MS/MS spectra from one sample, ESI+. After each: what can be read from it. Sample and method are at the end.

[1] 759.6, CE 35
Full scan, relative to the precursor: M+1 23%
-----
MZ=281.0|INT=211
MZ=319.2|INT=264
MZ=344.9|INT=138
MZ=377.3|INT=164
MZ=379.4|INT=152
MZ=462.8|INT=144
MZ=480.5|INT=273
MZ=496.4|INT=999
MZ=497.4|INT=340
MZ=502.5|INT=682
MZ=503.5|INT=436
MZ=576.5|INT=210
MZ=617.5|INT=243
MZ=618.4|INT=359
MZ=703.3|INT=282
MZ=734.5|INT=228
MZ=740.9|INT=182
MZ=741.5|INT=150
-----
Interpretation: Tentative composition C42H81NO8P+. The selected precursor is its M+1 isotope peak. Elutes at 3091 s.

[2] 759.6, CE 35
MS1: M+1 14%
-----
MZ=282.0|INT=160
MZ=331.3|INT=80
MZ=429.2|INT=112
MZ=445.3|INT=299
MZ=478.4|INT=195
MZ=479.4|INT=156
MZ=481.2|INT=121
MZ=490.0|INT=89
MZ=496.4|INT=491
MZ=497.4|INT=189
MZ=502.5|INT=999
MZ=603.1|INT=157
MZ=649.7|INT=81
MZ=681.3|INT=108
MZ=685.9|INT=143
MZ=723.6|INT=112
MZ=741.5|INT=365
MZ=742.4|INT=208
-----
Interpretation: Tentative composition C42H81NO8P+. The selected precursor is its M+1 isotope peak. Elutes at 3093 s.

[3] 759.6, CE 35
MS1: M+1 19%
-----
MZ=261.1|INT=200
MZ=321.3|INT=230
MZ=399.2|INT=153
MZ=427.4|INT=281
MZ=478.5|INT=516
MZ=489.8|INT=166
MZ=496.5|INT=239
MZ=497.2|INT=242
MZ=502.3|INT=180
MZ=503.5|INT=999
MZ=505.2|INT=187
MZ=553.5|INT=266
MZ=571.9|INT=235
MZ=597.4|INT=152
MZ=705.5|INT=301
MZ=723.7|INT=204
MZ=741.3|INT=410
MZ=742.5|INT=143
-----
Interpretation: Tentative composition C42H81NO8P+. The selected precursor is its M+1 isotope peak. Elutes at 3095 s.

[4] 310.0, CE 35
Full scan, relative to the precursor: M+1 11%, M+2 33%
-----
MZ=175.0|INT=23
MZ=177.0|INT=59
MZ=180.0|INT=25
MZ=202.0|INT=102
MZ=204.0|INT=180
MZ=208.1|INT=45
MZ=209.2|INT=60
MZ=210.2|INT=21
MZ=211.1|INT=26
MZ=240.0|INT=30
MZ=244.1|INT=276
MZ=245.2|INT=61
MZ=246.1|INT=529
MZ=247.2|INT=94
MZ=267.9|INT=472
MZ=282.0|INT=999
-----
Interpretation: Likely inorganic or metal-containing ion. A better scan would help confirm this. Elutes at 3306 s.

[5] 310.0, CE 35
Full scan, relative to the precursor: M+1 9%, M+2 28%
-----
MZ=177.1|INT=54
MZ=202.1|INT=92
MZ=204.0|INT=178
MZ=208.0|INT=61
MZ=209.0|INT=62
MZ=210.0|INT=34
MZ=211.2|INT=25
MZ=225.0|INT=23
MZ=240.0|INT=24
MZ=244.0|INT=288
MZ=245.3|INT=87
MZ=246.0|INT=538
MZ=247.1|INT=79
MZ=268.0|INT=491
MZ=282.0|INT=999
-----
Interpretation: Likely inorganic or metal-containing ion. A better scan would help confirm this. Elutes at 3307 s.

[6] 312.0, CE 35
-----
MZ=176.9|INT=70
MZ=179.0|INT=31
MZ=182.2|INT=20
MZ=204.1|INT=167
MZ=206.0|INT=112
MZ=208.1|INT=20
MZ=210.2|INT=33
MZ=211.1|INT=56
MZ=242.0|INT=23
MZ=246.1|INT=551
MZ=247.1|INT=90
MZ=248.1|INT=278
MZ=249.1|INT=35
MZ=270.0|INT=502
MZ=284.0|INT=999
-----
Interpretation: Likely inorganic or metal-containing ion. A better scan would help confirm this. Elutes at 3308 s.

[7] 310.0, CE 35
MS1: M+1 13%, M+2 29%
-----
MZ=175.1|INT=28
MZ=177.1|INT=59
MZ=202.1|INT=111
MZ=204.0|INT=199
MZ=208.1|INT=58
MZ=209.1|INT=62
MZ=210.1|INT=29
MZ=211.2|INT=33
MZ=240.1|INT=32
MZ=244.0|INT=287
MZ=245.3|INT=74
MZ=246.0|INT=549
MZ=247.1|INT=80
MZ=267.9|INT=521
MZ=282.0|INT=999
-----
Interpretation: Likely inorganic or metal-containing ion. A better scan would help confirm this. Elutes at 3309 s.

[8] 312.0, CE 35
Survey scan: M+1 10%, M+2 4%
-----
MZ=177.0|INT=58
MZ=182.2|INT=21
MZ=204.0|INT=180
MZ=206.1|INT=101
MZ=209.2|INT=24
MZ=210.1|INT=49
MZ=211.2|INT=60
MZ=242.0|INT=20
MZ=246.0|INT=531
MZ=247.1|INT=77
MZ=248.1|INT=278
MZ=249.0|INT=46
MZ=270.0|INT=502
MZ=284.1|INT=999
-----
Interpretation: Likely inorganic or metal-containing ion. A better scan would help confirm this. Elutes at 3309 s.

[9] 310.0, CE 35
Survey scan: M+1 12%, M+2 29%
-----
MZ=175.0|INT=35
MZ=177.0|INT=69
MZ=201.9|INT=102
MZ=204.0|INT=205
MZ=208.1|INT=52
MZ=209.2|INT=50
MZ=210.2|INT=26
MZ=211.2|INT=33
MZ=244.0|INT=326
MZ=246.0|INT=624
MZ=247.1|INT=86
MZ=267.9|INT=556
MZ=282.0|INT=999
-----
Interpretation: Likely inorganic or metal-containing ion. A better scan would help confirm this. Elutes at 3310 s.

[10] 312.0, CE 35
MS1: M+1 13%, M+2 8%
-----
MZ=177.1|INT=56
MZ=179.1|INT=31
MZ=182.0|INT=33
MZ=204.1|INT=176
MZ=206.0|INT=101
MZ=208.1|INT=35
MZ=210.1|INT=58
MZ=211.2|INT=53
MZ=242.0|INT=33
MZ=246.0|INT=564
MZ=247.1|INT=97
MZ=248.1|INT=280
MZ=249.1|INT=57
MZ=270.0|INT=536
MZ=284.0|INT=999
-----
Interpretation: Likely inorganic or metal-containing ion. A better scan would help confirm this. Elutes at 3311 s.

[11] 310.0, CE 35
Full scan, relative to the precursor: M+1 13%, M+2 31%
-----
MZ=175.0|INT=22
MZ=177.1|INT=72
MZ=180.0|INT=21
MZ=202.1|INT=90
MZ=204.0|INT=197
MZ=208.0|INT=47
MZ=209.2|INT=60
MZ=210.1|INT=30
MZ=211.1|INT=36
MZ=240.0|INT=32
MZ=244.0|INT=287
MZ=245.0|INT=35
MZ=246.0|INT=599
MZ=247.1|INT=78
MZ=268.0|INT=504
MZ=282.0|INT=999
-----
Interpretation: Likely inorganic or metal-containing ion. A better scan would help confirm this. Elutes at 3312 s.

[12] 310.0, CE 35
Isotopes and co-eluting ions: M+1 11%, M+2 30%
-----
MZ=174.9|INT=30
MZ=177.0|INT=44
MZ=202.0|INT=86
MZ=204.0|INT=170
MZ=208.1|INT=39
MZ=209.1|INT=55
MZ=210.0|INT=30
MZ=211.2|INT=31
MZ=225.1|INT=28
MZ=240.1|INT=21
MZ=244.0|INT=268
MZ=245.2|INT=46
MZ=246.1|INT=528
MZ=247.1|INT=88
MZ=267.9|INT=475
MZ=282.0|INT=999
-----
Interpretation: Likely inorganic or metal-containing ion. A better scan would help confirm this. Elutes at 3313 s.

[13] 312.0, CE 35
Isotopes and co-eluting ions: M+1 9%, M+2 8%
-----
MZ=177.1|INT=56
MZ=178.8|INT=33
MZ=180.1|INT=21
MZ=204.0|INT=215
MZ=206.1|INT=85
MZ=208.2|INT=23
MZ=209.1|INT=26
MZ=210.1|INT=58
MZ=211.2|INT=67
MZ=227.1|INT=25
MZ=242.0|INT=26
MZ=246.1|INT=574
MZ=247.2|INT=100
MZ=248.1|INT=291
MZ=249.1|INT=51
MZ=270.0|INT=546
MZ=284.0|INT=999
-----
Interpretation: Likely inorganic or metal-containing ion. A better scan would help confirm this. Elutes at 3314 s.

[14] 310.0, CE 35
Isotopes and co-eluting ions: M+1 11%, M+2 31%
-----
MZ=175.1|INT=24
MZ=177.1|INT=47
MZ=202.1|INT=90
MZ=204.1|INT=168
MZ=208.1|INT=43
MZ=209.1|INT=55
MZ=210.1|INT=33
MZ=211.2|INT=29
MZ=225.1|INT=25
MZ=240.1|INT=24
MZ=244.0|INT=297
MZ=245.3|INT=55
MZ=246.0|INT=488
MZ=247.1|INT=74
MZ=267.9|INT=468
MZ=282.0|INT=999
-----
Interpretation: Likely inorganic or metal-containing ion. A better scan would help confirm this. Elutes at 3315 s.

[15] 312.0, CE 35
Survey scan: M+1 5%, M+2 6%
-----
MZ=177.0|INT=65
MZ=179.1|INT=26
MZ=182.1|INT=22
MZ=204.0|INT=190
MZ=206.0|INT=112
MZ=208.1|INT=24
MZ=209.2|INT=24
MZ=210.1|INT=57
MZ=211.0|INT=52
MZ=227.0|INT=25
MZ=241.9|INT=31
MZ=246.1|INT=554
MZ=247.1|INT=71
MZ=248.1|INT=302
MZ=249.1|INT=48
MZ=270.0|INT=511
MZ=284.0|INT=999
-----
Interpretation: Likely inorganic or metal-containing ion. A better scan would help confirm this. Elutes at 3315 s.

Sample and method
Listed for the study as a whole: Solanum lycopersicum, Solanum peruvianum, Solanum pennellii, Solanum galapagense
Acquired on: LTQ-FT (Thermo Fisher Scientific)
This injection: organism: Solanum pimpinellifolium; cultivar: LA1589; tissue: fruit
Dataset: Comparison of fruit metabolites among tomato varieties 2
